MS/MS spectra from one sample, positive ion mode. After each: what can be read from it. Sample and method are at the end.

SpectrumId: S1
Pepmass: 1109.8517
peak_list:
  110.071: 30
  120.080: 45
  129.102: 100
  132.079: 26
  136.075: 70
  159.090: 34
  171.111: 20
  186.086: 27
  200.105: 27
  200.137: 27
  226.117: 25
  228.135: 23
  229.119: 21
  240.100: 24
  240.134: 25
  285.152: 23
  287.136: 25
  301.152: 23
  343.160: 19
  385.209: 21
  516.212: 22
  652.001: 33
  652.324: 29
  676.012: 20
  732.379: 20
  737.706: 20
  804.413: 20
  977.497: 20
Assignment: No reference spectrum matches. No formula scored well. Retention time: 455 s.

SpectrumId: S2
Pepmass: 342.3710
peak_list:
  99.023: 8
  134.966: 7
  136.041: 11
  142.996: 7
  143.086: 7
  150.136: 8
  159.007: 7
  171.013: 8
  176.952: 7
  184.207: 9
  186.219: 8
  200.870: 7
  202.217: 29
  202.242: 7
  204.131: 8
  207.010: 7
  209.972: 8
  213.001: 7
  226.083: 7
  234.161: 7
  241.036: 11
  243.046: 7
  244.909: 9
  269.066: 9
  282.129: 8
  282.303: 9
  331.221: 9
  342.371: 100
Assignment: Ion formula probably C22H48NO+. A better scan would help confirm this. Retention time: 476 s.

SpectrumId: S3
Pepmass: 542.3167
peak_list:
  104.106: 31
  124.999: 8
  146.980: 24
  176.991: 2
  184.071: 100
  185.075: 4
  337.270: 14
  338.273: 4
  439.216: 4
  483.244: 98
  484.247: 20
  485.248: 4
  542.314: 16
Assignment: Ion formula probably C26H50NNaO7P+. Likely class: Glycerophospholipids. Retention time: 506 s.
Peak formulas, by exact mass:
542.314 C26H50NNaO7P+ (precursor)
483.244 C23H41NaO7P+
439.216 C21H37NaO6P+
146.980 C2H5NaO4P+
104.106 C5H14NO+

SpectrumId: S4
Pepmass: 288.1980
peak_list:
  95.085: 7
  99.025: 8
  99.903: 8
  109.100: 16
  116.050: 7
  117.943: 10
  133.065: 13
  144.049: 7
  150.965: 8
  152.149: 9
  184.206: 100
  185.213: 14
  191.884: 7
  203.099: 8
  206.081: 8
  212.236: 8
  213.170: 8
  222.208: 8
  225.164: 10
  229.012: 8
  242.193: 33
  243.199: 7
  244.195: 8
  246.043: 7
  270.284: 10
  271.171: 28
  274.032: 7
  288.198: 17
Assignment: Ion formula probably C15H30NO2S+. Retention time: 456 s.
Peak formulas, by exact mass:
288.198 C15H30NO2S+ (precursor)
271.171 C15H27O2S+
242.193 C14H28NS+
225.164 C14H25S+
212.236 C14H30N+
184.206 C12H26N+
133.065 C9H9O+
109.100 C8H13+
99.025 C5H7S+
95.085 C7H11+
Possible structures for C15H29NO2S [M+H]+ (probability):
2-undecyl-1,3-thiazolidine-4-carboxylic Acid, CCCCCCCCCCCC1NC(C(=O)O)CS1: 0.48
none of these: 0.52

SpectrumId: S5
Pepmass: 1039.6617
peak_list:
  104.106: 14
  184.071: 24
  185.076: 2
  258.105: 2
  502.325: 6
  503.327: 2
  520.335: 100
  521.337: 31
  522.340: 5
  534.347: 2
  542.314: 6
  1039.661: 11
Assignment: Ion formula probably C52H101N2O14P2+. Much of the strong signal is not assigned to this ion. Retention time: 508 s.

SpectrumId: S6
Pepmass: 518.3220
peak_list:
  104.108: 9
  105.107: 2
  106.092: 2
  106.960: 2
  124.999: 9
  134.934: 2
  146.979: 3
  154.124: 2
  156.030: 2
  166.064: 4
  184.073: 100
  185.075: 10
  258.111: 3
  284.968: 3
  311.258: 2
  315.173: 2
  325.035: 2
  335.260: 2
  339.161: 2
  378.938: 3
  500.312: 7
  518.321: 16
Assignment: Tentatively the lipid LPC 18:3 (C26H48NO7P, [M+H]+). A better scan would help confirm this. Retention time: 484 s.
Peak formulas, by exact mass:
518.321 C26H49NO7P+ (precursor)
500.312 C26H47NO6P+
184.073 C5H15NO4P+
166.064 C12H8N+
124.999 C2H6O4P+

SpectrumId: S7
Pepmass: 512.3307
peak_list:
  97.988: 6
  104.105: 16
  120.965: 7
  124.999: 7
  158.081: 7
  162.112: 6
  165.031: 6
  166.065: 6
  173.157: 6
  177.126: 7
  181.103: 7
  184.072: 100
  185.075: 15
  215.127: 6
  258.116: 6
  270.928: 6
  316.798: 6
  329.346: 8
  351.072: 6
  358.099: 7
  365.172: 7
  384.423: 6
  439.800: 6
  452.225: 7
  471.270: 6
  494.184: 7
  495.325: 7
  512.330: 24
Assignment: Ion formula probably C24H51NO8P+. Retention time: 484 s.
Peak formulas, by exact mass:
512.330 C24H51NO8P+ (precursor)
215.127 C11H19O4+
184.072 C5H15NO4P+
177.126 C12H17O+
166.065 C12H8N+
165.031 C5H10O4P+
162.112 C7H16NO3+
158.081 C7H12NO3+
124.999 C2H6O4P+
104.105 C5H14NO+
97.988 C3NO3+

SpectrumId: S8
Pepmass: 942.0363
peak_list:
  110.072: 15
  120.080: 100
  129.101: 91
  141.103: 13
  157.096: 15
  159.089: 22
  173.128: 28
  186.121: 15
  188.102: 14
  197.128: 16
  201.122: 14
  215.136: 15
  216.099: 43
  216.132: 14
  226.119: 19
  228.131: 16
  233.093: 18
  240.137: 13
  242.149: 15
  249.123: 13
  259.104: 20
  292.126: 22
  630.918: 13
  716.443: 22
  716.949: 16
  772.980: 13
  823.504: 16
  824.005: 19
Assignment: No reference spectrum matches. No formula scored well. Retention time: 477 s.

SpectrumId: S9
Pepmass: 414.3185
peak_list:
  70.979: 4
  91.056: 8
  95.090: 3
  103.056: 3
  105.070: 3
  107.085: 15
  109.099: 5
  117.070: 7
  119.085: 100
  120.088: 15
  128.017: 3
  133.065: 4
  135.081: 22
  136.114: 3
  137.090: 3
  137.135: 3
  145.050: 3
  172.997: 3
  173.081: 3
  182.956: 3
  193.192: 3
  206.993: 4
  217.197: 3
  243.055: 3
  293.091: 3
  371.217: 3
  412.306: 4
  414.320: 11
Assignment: Ion formula probably C23H44NO5+. Retention time: 467 s.
Peak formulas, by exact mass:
414.320 C23H44NO5+ (precursor)
135.081 C9H11O+
119.085 C9H11+
117.070 C9H9+
107.085 C8H11+

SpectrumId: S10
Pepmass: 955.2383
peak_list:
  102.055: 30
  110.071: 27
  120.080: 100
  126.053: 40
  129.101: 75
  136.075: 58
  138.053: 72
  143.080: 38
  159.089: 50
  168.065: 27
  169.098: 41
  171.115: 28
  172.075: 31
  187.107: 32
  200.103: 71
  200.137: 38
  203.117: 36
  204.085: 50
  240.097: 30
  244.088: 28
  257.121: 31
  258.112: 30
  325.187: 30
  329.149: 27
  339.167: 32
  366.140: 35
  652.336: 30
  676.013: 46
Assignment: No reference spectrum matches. No formula scored well. Small ions: 102.055 C4H8NO2+. Retention time: 465 s.

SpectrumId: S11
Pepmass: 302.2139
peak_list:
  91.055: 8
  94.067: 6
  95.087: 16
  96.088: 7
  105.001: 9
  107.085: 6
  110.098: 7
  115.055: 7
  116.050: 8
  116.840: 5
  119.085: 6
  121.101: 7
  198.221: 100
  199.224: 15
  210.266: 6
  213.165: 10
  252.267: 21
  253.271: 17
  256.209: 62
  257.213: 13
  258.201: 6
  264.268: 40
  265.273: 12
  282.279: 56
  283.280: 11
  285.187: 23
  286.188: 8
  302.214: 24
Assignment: Ion formula probably C16H32NO2S+. Retention time: 489 s.

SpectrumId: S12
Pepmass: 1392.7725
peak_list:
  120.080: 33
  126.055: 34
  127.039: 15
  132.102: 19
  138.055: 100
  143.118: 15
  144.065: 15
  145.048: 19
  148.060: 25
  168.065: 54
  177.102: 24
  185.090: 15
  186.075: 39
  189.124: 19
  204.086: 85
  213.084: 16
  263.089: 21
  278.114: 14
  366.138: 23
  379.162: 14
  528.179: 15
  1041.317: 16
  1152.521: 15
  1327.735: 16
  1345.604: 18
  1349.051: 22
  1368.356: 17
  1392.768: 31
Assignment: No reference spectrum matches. No formula scored well. Small ions: 144.065 C6H10NO3+, 143.118 C7H15N2O+, 132.102 C6H14NO2+. Retention time: 486 s.

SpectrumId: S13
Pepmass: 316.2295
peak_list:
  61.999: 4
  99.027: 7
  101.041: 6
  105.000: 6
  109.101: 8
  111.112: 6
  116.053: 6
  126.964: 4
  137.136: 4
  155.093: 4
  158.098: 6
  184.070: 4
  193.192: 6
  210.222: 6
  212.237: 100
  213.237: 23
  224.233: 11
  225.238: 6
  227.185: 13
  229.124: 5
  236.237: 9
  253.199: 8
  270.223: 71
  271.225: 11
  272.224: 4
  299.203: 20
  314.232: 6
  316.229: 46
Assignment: Tentatively 2-tridecyl-1,3-thiazolidine-4-carboxylic acid, CCCCCCCCCCCCCC1NC(C(=O)O)CS1 or a related isomer (C17H33NO2S, [M+H]+). Likely class: Carboxylic acids and derivatives. Retention time: 516 s.
Peak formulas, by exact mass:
316.229 C17H34NO2S+ (precursor)
299.203 C17H31O2S+
270.223 C16H32NS+
253.199 C16H29S+
236.237 C16H30N+
229.124 C12H21O2S+
212.237 C14H30N+
210.222 C14H28N+
158.098 C8H16NS+
116.053 C5H10NS+
109.101 C8H13+
105.000 C3H5O2S+
101.041 C5H9S+
99.027 C5H7S+
Possible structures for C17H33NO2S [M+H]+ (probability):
2-tridecyl-1,3-thiazolidine-4-carboxylic acid, CCCCCCCCCCCCCC1NC(C(=O)O)CS1: 0.51
none of these: 0.49

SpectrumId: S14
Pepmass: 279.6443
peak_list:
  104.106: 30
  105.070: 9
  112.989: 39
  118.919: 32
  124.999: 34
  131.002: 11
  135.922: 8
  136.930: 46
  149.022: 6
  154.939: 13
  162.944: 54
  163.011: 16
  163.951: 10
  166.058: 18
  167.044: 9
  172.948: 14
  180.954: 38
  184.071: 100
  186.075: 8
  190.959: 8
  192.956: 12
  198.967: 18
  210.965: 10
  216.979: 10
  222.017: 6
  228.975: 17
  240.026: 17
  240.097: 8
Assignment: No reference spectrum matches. No formula scored well. Retention time: 509 s.

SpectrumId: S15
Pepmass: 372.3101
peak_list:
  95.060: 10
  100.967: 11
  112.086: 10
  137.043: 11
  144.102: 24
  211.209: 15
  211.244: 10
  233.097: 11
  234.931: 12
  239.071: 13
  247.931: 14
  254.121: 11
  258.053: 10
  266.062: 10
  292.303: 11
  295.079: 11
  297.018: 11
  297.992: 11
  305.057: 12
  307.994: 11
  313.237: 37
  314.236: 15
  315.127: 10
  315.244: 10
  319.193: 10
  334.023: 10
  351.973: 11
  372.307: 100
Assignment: Ion formula probably C21H42NO4+. Much of the strong signal is not assigned to this ion. Retention time: 500 s.

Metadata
Organism or sample type: Homo sapiens
Instrument: maXis
Study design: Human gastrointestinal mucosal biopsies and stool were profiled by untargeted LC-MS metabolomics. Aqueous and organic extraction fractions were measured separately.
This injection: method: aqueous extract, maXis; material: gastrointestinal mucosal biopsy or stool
Data set: Human dataset
